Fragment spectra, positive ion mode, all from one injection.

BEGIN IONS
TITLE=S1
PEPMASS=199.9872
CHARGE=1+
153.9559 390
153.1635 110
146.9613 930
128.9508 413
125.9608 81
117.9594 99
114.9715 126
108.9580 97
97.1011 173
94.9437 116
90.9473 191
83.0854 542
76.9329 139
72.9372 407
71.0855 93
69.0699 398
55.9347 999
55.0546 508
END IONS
Likely inorganic or metal-containing ion. Retention time: 13.2 min. Energy setting: 40.

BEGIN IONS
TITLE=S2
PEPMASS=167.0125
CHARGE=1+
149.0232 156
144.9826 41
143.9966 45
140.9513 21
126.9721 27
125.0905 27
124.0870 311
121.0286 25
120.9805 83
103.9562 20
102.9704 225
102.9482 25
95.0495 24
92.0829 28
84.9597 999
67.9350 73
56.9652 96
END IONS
Likely inorganic or metal-containing ion. Retention time: 13.5 min. Energy setting: 40.

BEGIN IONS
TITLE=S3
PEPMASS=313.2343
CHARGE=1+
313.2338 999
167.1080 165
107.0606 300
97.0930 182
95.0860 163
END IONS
Ion formula probably C16H34NaO4+. This ion alone may not settle the call. Retention time: 13.4 min. Energy setting: 40.

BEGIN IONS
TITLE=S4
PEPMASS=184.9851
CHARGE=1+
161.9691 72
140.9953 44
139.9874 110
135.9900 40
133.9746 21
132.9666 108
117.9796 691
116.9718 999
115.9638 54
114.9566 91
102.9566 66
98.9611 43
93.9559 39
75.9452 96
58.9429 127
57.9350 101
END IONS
Likely inorganic or metal-containing ion. Retention time: 13.5 min. Energy setting: 40.

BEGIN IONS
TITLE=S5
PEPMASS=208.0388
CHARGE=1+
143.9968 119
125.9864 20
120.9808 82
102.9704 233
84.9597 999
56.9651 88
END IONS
Likely inorganic or metal-containing ion. The spectrum may be mixed. Retention time: 13.2 min. Energy setting: 40.

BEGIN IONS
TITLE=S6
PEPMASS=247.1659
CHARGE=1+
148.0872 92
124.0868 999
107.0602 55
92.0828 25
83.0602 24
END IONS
Ion formula probably C12H19N6+. Retention time: 13.3 min. Energy setting: 40.
Peak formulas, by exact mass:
107.0602: C6H7N2+
124.0868: C6H10N3+
148.0872: C8H10N3+ loss of C4H9N3

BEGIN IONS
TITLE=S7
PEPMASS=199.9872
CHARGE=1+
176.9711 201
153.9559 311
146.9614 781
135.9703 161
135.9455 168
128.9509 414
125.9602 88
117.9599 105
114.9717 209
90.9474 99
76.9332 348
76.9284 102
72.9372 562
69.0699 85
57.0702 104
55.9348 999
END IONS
Likely inorganic or metal-containing ion. Retention time: 13.5 min. Energy setting: 40.

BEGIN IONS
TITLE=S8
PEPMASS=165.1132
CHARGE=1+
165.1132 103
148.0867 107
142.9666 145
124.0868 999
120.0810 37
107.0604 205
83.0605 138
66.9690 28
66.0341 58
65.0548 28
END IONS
Ion formula C8H13N4+; adduct and structure open. This scan alone may not settle the call. Retention time: 13.1 min. Energy setting: 40.
Peak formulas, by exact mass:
66.0341: C4H4N+ loss of C4H9N3
83.0605: C4H7N2+ loss of C4H6N2
107.0604: C6H7N2+ loss of C2H6N2
124.0868: C6H10N3+ loss of C2H3N
148.0867: C8H10N3+ loss of NH3
165.1132: precursor

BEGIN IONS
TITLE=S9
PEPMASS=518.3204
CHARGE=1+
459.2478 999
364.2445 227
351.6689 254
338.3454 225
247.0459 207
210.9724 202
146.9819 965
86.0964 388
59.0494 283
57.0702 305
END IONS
A weak lead: LPC 16:0, C24H50NO7P, [M+Na]+. Retention time: 13.4 min. Energy setting: 40.
Peak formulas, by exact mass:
57.0702: C4H9+
59.0494: C3H7O+
86.0964: C5H12N+
146.9819: C2H5NaO4P+
459.2478: C21H41NaO7P+ loss of C3H9N

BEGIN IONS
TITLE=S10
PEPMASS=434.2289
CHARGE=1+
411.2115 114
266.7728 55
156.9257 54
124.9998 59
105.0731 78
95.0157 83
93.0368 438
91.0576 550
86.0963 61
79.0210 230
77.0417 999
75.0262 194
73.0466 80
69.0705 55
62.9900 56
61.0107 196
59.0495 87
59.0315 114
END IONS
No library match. No formula scored well. Retention time: 13.1 min. Energy setting: 40.

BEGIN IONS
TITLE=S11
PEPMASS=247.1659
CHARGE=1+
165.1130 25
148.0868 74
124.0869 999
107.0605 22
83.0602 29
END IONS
Ion formula probably C12H19N6+. Retention time: 13.1 min. Energy setting: 40.
Peak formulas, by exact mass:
124.0869: C6H10N3+
148.0868: C8H10N3+ loss of C4H9N3

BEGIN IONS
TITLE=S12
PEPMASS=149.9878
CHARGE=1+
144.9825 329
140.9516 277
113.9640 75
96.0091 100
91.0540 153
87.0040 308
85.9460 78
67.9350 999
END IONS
Likely inorganic or metal-containing ion. Retention time: 13.3 min. Energy setting: 40.

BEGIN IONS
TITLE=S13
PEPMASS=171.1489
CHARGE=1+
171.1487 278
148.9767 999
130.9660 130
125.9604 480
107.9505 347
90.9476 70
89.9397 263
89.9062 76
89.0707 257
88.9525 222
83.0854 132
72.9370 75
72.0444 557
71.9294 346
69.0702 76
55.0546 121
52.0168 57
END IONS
Ion formula probably C9H19N2O+. Much of the strong signal is not assigned to this ion. Retention time: 13.1 min. Energy setting: 40.

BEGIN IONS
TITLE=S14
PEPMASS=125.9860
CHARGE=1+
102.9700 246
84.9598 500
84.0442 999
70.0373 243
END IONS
Likely inorganic or metal-containing ion. This scan alone may not settle the call. Retention time: 13.4 min. Energy setting: 40.

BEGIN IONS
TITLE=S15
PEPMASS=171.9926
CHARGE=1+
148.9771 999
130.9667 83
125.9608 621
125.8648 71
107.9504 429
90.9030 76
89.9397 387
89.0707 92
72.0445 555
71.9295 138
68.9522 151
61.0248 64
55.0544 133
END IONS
Likely iron adduct ion: FeC4H8N2O2+. Retention time: 13.4 min. Energy setting: 40.

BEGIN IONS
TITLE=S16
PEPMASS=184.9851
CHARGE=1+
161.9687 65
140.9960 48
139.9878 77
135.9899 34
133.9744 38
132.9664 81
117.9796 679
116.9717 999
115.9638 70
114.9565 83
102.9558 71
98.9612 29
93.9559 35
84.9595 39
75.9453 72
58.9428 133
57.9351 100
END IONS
Likely inorganic or metal-containing ion. Retention time: 13.4 min. Energy setting: 40.

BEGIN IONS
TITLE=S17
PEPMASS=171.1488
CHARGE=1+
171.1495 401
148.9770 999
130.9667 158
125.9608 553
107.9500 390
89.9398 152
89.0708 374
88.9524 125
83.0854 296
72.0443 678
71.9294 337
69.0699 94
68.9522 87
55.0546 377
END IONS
Ion formula probably C9H19N2O+. Much of the strong signal is not assigned to this ion. Retention time: 13.2 min. Energy setting: 40.

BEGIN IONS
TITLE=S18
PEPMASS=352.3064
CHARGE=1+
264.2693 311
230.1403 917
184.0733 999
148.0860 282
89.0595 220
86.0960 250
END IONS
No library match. No formula scored well. Retention time: 13.4 min. Energy setting: 40.

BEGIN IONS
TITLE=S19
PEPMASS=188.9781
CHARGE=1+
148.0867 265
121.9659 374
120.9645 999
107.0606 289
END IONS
Likely inorganic or metal-containing ion. Retention time: 13.1 min. Energy setting: 40.

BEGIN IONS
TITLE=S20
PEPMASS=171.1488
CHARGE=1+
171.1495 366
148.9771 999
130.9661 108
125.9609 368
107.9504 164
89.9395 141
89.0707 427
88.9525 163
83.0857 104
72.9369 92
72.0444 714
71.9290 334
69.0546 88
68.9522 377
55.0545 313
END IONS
Ion formula probably C9H19N2O+. Much of the strong signal is not assigned to this ion. Retention time: 13.4 min. Energy setting: 40.

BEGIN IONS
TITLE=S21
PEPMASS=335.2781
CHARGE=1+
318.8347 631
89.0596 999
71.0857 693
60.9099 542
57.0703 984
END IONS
Tentatively 2-[2-[2-(2-decoxyethoxy)ethoxy]ethoxy]ethanol, CCCCCCCCCCOCCOCCOCCOCCO or a related isomer (C18H38O5, [M+H]+). Class: Organooxygen compounds. Retention time: 13.3 min. Energy setting: 40.
Peak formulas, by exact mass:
57.0703: C4H9+
71.0857: C5H11+
Chance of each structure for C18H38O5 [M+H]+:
2-[2-[2-(2-decoxyethoxy)ethoxy]ethoxy]ethanol, CCCCCCCCCCOCCOCCOCCOCCO (42%)
2-[2-(2-dodecylperoxyethoxy)ethoxy]ethanol, CCCCCCCCCCCCOOCCOCCOCCO (14%)
2-[2-[2-[2-(6-methylnonoxy)ethoxy]ethoxy]ethoxy]ethanol, CCCC(C)CCCCCOCCOCCOCCOCCO (3%)
none of these (41%)

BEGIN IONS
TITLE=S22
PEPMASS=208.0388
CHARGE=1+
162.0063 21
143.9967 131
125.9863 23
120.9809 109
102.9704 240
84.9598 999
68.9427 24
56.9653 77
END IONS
Likely inorganic or metal-containing ion. Retention time: 13.4 min. Energy setting: 40.

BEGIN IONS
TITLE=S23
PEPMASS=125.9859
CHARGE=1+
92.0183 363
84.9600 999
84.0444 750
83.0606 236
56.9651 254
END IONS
Likely inorganic or metal-containing ion. This scan alone may not settle the call. Retention time: 13.1 min. Energy setting: 40.

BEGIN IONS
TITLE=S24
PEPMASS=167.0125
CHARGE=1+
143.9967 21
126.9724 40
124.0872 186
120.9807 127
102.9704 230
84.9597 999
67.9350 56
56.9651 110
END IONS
Likely inorganic or metal-containing ion. Retention time: 13.2 min. Energy setting: 40.

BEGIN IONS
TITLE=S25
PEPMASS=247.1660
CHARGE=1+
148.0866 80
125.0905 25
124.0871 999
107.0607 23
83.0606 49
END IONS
Ion formula probably C12H19N6+. Retention time: 13.5 min. Energy setting: 40.
Peak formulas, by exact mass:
83.0606: C4H7N2+
124.0871: C6H10N3+
148.0866: C8H10N3+ loss of C4H9N3

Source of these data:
Source: Canis lupus familiaris
MS platform: Thermo Q Exactive Orbitrap
Sample: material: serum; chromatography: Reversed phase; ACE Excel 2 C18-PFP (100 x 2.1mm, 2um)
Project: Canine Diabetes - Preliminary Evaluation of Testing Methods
